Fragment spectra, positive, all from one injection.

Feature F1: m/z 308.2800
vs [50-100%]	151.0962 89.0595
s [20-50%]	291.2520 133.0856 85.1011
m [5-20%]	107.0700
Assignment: Tentatively 2-[2-(2-decoxyethoxy)ethoxy]ethanol, CCCCCCCCCCOCCOCCOCCO or a related isomer (C16H34O4, [M+NH4]+). Class: Organooxygen compounds. (p = 0.56). Retention 10.3 min.
Annotated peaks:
- 85.1011 C6H13+
- 107.0700 C4H11O3+
- 151.0962 C6H15O4+ loss of C10H23N
- 291.2520 C16H35O4+ loss of NH3
Possible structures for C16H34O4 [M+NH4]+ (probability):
- 2-[2-(2-decoxyethoxy)ethoxy]ethanol, CCCCCCCCCCOCCOCCOCCO, p=0.56
- 2-[2-[2-(8-methylnonoxy)ethoxy]ethoxy]ethanol, CC(C)CCCCCCCOCCOCCOCCO, p=0.11
- not listed, p=0.33

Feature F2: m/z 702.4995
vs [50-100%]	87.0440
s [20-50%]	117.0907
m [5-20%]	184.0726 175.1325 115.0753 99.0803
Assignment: Best ion formula, uncertain: C34H72NO13+. A better scan would help confirm this. (p = 0.74). Retention 10.2 min.
Annotated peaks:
- 87.0440 C4H7O2+
- 99.0803 C6H11O+
- 115.0753 C6H11O2+
- 117.0907 C6H13O2+
- 175.1325 C9H19O3+

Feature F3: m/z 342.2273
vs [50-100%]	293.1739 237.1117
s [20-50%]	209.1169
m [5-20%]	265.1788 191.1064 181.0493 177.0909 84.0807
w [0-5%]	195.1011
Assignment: Likely formula C18H28O5 ([M+NH4]+, ion C18H32NO5+). (p = 0.90). Retention 10.2 min.
Annotated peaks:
- 177.0909 C11H13O2+ loss of C7H19NO3
- 181.0493 C9H9O4+ loss of C9H23NO
- 195.1011 C11H15O3+ loss of C7H17NO2
- 209.1169 C12H17O3+ loss of C6H15NO2
- 265.1788 C16H25O3+ loss of C2H7NO2
- 293.1739 C17H25O4+ loss of CH7NO

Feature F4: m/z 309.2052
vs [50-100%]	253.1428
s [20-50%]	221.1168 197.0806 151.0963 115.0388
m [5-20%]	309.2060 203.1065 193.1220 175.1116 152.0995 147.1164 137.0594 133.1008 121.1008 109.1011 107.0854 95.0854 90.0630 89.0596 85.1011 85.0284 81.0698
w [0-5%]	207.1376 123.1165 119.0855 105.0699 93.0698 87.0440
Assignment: Likely formula C18H28O4 ([M+H]+, ion C18H29O4+). (p = 0.83). Retention 10.3 min.
Annotated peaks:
- 81.0698 C6H9+
- 85.0284 C4H5O2+
- 85.1011 C6H13+
- 87.0440 C4H7O2+
- 93.0698 C7H9+
- 95.0854 C7H11+
- 105.0699 C8H9+
- 107.0854 C8H11+
- 109.1011 C8H13+
- 115.0388 C5H7O3+ loss of C13H22O
- 119.0855 C9H11+ loss of C9H18O4
- 121.1008 C9H13+ loss of C9H16O4
- 123.1165 C9H15+ loss of C9H14O4
- 133.1008 C10H13+ loss of C8H16O4
- 137.0594 C8H9O2+ loss of C10H20O2
- 147.1164 C11H15+ loss of C7H14O4
- 151.0963 C6H15O4+ loss of C12H14
- 175.1116 C12H15O+ loss of C6H14O3
- 193.1220 C12H17O2+ loss of C6H12O2
- 197.0806 C10H13O4+ loss of C8H16
- 207.1376 C13H19O2+ loss of C5H10O2
- 221.1168 C13H17O3+ loss of C5H12O
- 253.1428 C14H21O4+ loss of C4H8
- 309.2060 C18H29O4+ precursor

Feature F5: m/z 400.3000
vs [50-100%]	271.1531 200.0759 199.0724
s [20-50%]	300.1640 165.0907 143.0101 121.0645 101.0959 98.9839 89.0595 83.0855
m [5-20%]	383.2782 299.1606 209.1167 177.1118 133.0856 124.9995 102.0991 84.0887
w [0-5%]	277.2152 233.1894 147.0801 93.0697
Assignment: Small ions: 133.0856 C6H13O3+, 121.0645 C8H9O+, 101.0959 C6H13O+, 89.0595 C4H9O2+, 83.0855 C6H11+. Possible markers: 133.0856 (polyethylene glycol unit), 89.0595 (polyethylene glycol unit). No confident formula. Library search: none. Retention 10.4 min.

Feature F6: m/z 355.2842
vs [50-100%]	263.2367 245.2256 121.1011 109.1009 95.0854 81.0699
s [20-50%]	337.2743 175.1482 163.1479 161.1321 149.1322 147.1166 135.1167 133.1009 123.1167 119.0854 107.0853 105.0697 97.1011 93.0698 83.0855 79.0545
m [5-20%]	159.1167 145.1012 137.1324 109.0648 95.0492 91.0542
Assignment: Likely formula C21H38O4 ([M+H]+, ion C21H39O4+). (p = 0.93). Retention 10.1 min.
Annotated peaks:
- 79.0545 C6H7+
- 81.0699 C6H9+
- 83.0855 C6H11+
- 91.0542 C7H7+
- 93.0698 C7H9+
- 95.0492 C6H7O+
- 95.0854 C7H11+
- 97.1011 C7H13+
- 105.0697 C8H9+
- 107.0853 C8H11+
- 109.0648 C7H9O+
- 109.1009 C8H13+
- 119.0854 C9H11+
- 121.1011 C9H13+
- 123.1167 C9H15+
- 133.1009 C10H13+
- 135.1167 C10H15+
- 137.1324 C10H17+
- 145.1012 C11H13+
- 147.1166 C11H15+
- 149.1322 C11H17+
- 159.1167 C12H15+ loss of C9H24O4
- 161.1321 C12H17+ loss of C9H22O4
- 163.1479 C12H19+ loss of C9H20O4
- 175.1482 C13H19+ loss of C8H20O4
- 245.2256 C18H29+ loss of C3H10O4
- 263.2367 C18H31O+ loss of C3H8O3
- 337.2743 C21H37O3+ loss of H2O

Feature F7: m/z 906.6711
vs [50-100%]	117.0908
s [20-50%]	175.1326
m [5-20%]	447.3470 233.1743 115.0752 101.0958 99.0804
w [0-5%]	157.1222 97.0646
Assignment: [M+NH4]+ of C45H92O16, probably CC(O)COC(C)COC(C)COC(C)COC(C)COC(C)COC(C)COC(C)COC(C)COC(C)COC(C)COC(C)COC(C)COC(C)COC(C)CO. Class: Organooxygen compounds. (p = 0.77). Retention 10.5 min.
Annotated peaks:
- 97.0646 C6H9O+
- 99.0804 C6H11O+
- 101.0958 C6H13O+
- 115.0752 C6H11O2+
- 117.0908 C6H13O2+
- 157.1222 C9H17O2+
- 175.1326 C9H19O3+
- 233.1743 C12H25O4+
- 447.3470 C28H47O4+
Possible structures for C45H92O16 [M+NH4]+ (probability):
- CC(O)COC(C)COC(C)COC(C)COC(C)COC(C)COC(C)COC(C)COC(C)COC(C)COC(C)COC(C)COC(C)COC(C)COC(C)CO, p=0.77
- not listed, p=0.23

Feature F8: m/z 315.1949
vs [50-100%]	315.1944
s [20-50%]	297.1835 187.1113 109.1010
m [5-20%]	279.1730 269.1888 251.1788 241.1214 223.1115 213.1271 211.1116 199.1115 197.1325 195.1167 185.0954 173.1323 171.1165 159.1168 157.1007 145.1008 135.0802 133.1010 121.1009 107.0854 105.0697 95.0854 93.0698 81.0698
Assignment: Tentatively CC(C)c1ccc2c(c1)C(=O)CC1C(C)(C(=O)O)CCCC21C or a related isomer (C20H26O3, [M+H]+). Class: Prenol lipids. (p = 0.53). Retention 10.1 min.
Annotated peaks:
- 81.0698 C6H9+
- 93.0698 C7H9+
- 95.0854 C7H11+
- 105.0697 C8H9+
- 107.0854 C8H11+
- 109.1010 C8H13+
- 121.1009 C9H13+ loss of C11H14O3
- 133.1010 C10H13+ loss of C10H14O3
- 135.0802 C9H11O+ loss of C11H16O2
- 145.1008 C11H13+ loss of C9H14O3
- 157.1007 C12H13+ loss of C8H14O3
- 159.1168 C12H15+ loss of C8H12O3
- 171.1165 C13H15+ loss of C7H12O3
- 173.1323 C13H17+ loss of C7H10O3
- 185.0954 C13H13O+ loss of C7H14O2
- 187.1113 C13H15O+ loss of C7H12O2
- 195.1167 C15H15+ loss of C5H12O3
- 197.1325 C15H17+ loss of C5H10O3
- 199.1115 C14H15O+ loss of C6H12O2
- 211.1116 C15H15O+ loss of C5H12O2
- 213.1271 C15H17O+ loss of C5H10O2
- 241.1214 C16H17O2+ loss of C4H10O
- 251.1788 C19H23+ loss of CH2O2 + H2O
- 269.1888 C19H25O+ loss of CH2O2
- 279.1730 C20H23O+ loss of 2 H2O
- 297.1835 C20H25O2+ loss of H2O
- 315.1944 C20H27O3+ precursor
Possible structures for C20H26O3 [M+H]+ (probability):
- CC(C)c1ccc2c(c1)C(=O)CC1C(C)(C(=O)O)CCCC21C, p=0.14
- not listed, p=0.86

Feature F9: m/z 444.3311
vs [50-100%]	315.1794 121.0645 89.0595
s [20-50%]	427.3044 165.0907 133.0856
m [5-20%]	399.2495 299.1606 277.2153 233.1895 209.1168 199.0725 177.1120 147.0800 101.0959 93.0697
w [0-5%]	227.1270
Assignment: [M+NH4]+ of C24H42O6, probably CC(C)(C)CC(C)(C)c1ccc(OCCOCCOCCOCCOCCO)cc1. Class: Benzene and substituted derivatives. (p = 0.76). Retention 10.4 min.
Annotated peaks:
- 93.0697 C7H9+
- 101.0959 C6H13O+
- 121.0645 C8H9O+
- 147.0800 C10H11O+
- 165.0907 C10H13O2+
- 209.1168 C12H17O3+
- 227.1270 C12H19O4+
- 233.1895 C16H25O+ (*CCOc1ccc(C(C)(C)CC(C)(C)C)cc1)
- 315.1794 C16H27O6+ (*c1ccc(OCCOCCOCCOCCOCCO)cc1)
- 427.3044 C24H43O6+ loss of NH3
Possible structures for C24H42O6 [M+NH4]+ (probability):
- CC(C)(C)CC(C)(C)c1ccc(OCCOCCOCCOCCOCCO)cc1, p=0.76
- not listed, p=0.24

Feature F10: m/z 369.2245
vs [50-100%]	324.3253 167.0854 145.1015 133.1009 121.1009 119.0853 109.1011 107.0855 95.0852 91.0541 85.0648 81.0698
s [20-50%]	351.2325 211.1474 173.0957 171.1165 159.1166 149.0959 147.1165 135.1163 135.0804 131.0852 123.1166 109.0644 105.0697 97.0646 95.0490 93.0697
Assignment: Small ions: 171.1165 C13H15+, 159.1166 C12H15+, 149.0959 C10H13O+, 147.1165 C11H15+, 145.1015 C11H13+, 135.1163 C10H15+, 135.0804 C9H11O+, 133.1009 C10H13+, 131.0852 C10H11+, 123.1166 C9H15+, 121.1009 C9H13+, 119.0853 C9H11+, 109.1011 C8H13+, 109.0644 C7H9O+, 107.0855 C8H11+, 105.0697 C8H9+, 97.0646 C6H9O+, 95.0852 C7H11+, 95.0490 C6H7O+, 93.0697 C7H9+, 91.0541 C7H7+, 85.0648 C5H9O+, 81.0698 C6H9+. Possible markers: 91.0541 (benzyl or tropylium). Tentative formulas, best first: C18H34NaO6+ (90% of fragment height). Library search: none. Retention 10.5 min.

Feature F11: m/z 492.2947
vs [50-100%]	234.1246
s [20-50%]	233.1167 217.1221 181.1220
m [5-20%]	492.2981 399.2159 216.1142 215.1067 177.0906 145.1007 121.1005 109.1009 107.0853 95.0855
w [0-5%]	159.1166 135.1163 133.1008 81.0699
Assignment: Likely formula C27H38O7 ([M+NH4]+, ion C27H42NO7+). (p = 0.75). Retention 10.3 min.
Annotated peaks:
- 81.0699 C6H9+
- 95.0855 C7H11+
- 107.0853 C8H11+
- 109.1009 C8H13+
- 121.1005 C9H13+
- 133.1008 C10H13+
- 135.1163 C10H15+
- 145.1007 C11H13+
- 159.1166 C12H15+
- 177.0906 C11H13O2+
- 181.1220 C11H17O2+
- 215.1067 C14H15O2+
- 216.1142 C14H16O2+•
- 217.1221 C14H17O2+
- 233.1167 C14H17O3+
- 234.1246 C14H18O3+•
- 399.2159 C24H31O5+ loss of C3H11NO2
- 492.2981 C27H42NO7+ precursor

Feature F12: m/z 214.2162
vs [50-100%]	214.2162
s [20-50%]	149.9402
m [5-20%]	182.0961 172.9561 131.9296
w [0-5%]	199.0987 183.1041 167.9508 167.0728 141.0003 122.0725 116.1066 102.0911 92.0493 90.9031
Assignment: Likely formula C13H27NO ([M+H]+, ion C13H28NO+). Retention 10.3 min.

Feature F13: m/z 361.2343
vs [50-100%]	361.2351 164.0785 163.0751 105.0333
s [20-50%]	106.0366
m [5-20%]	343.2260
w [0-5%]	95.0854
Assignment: Best ion formula, uncertain: C20H34NaO4+. (p = 0.73). Retention 10.4 min.
Annotated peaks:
- 95.0854 C7H11+
- 105.0333 C7H5O+
- 163.0751 C10H11O2+ loss of C10H23NaO2
- 361.2351 C20H34NaO4+ precursor

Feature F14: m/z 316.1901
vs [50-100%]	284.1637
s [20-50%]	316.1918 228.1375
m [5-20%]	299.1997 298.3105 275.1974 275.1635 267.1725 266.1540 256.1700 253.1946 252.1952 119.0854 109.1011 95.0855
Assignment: Likely formula C19H25NO3 ([M+H]+, ion C19H26NO3+). (p = 0.86). Retention 10.5 min.
Annotated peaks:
- 95.0855 C7H11+
- 109.1011 C8H13+
- 119.0854 C9H11+ loss of C10H15NO3
- 228.1375 C15H18NO+ loss of C4H8O2
- 256.1700 C17H22NO+ loss of C2H4O2
- 266.1540 C18H20NO+ loss of CH6O2
- 275.1635 C17H23O3+ loss of C2H3N
- 284.1637 C18H22NO2+ loss of CH4O
- 316.1918 C19H26NO3+ precursor

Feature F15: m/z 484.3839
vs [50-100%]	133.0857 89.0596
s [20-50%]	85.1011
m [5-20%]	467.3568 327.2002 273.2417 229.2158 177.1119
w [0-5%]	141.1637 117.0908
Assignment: Tentatively CCCCCCCCCCOCCOCCOCCOCCOCCOCCOCCO or a related isomer (C24H50O8, [M+NH4]+). Class: Organooxygen compounds. (p = 0.65). Retention 10.3 min.
Annotated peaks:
- 85.1011 C6H13+
- 89.0596 C4H9O2+
- 117.0908 C6H13O2+
- 133.0857 C6H13O3+
- 141.1637 C10H21+
- 177.1119 C8H17O4+
- 229.2158 C14H29O2+
- 327.2002 C14H31O8+ loss of C10H23N
- 467.3568 C24H51O8+ loss of NH3
Possible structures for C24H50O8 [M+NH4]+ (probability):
- CCCCCCCCCCOCCOCCOCCOCCOCCOCCOCCO, p=0.65
- not listed, p=0.35

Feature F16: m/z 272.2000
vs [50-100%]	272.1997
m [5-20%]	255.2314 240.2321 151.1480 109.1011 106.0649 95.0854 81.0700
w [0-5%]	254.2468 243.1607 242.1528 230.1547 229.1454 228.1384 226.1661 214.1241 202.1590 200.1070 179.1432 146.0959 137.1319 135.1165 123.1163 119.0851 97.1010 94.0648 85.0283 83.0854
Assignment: Likely formula C18H25NO ([M+H]+, ion C18H26NO+). (p = 0.82). Retention 10.4 min.
Annotated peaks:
- 81.0700 C6H9+ loss of C12H17NO
- 83.0854 C6H11+ loss of C12H15NO
- 94.0648 C6H8N+ loss of C12H18O
- 95.0854 C7H11+ loss of C11H15NO
- 97.1010 C7H13+ loss of C11H13NO
- 106.0649 C7H8N+ loss of C11H18O
- 109.1011 C8H13+ loss of C10H13NO
- 119.0851 C9H11+ loss of C9H15NO
- 123.1163 C9H15+ loss of C9H11NO
- 135.1165 C10H15+ loss of C8H11NO
- 137.1319 C10H17+ loss of C8H9NO
- 146.0959 C10H12N+ loss of C8H14O
- 151.1480 C11H19+ loss of C7H7NO
- 179.1432 C12H19O+ loss of C6H7N
- 200.1070 C13H14NO+ loss of C5H12
- 202.1590 C14H20N+ loss of C4H6O
- 228.1384 C15H18NO+ loss of C3H8
- 229.1454 C15H19NO+•
- 242.1528 C16H20NO+ loss of C2H6
- 243.1607 C16H21NO+•
- 272.1997 C18H26NO+ precursor

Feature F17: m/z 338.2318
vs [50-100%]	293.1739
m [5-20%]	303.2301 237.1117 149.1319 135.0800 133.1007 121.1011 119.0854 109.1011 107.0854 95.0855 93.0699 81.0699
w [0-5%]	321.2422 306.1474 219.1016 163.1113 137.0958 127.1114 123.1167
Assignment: Best ion formula, uncertain: C19H32NO4+. A better scan would help confirm this. (p = 0.82). Retention 10.4 min.
Annotated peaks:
- 81.0699 C6H9+
- 93.0699 C7H9+
- 95.0855 C7H11+
- 107.0854 C8H11+
- 109.1011 C8H13+
- 119.0854 C9H11+
- 121.1011 C9H13+
- 123.1167 C9H15+
- 127.1114 C8H15O+
- 133.1007 C10H13+
- 135.0800 C9H11O+
- 137.0958 C9H13O+
- 149.1319 C11H17+ loss of C8H15NO4
- 163.1113 C11H15O+ loss of C8H17NO3
- 237.1117 C13H17O4+ loss of C6H15N
- 293.1739 C17H25O4+ loss of C2H7N

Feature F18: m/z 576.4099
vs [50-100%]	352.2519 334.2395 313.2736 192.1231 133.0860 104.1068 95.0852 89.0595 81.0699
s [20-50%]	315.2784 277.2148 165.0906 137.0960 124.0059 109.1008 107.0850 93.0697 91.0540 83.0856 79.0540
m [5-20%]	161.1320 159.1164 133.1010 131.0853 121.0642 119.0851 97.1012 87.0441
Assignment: The ion is C30H58NO9+. A better scan would help confirm this. (p = 0.95). Retention 10.4 min.
Annotated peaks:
- 79.0540 C6H7+
- 81.0699 C6H9+
- 83.0856 C6H11+
- 87.0441 C4H7O2+
- 89.0595 C4H9O2+
- 91.0540 C7H7+
- 93.0697 C7H9+
- 95.0852 C7H11+
- 97.1012 C7H13+
- 107.0850 C8H11+
- 109.1008 C8H13+
- 119.0851 C9H11+
- 121.0642 C8H9O+
- 131.0853 C10H11+
- 133.0860 C6H13O3+
- 133.1010 C10H13+
- 137.0960 C9H13O+
- 159.1164 C12H15+
- 161.1320 C12H17+
- 165.0906 C10H13O2+
- 192.1231 C8H18NO4+
- 277.2148 C18H29O2+
- 313.2736 C19H37O3+

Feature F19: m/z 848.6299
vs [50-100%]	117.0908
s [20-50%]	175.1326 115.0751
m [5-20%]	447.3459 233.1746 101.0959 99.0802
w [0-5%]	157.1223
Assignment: [M+NH4]+ of C42H86O15, probably CC(O)COC(C)COC(C)COC(C)COC(C)COC(C)COC(C)COC(C)COC(C)COC(C)COC(C)COC(C)COC(C)COC(C)CO. Class: Organooxygen compounds. (p = 0.78). Retention 10.3 min.
Annotated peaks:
- 99.0802 C6H11O+
- 101.0959 C6H13O+
- 115.0751 C6H11O2+
- 117.0908 C6H13O2+
- 157.1223 C9H17O2+
- 175.1326 C9H19O3+
- 233.1746 C12H25O4+
- 447.3459 C28H47O4+
Possible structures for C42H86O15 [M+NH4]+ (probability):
- CC(O)COC(C)COC(C)COC(C)COC(C)COC(C)COC(C)COC(C)COC(C)COC(C)COC(C)COC(C)COC(C)COC(C)CO, p=0.78
- not listed, p=0.22
